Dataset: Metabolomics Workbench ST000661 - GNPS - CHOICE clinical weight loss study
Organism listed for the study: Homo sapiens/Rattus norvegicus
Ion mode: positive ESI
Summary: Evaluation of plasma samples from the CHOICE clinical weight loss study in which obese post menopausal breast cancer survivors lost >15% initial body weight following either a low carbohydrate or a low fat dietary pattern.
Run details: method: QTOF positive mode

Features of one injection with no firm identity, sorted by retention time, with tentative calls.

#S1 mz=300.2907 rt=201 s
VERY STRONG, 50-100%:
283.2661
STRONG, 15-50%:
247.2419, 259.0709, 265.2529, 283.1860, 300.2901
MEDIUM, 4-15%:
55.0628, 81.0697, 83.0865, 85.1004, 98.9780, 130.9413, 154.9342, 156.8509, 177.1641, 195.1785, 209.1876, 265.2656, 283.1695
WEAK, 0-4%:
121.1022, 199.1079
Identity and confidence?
Best ion formula, uncertain: C18H38NO2+.

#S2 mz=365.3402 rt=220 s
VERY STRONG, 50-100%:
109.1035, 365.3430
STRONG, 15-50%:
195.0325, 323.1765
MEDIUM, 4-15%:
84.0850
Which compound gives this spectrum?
Best ion formula, uncertain: C24H45O2+. A better scan would help confirm this.

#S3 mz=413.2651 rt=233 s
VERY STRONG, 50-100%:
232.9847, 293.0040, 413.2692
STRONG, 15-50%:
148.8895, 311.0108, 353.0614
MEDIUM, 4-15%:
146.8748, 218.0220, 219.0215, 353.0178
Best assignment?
Best ion formula, uncertain: C24H38NaO4+. Some main peaks are unassigned, so the spectrum may be mixed.
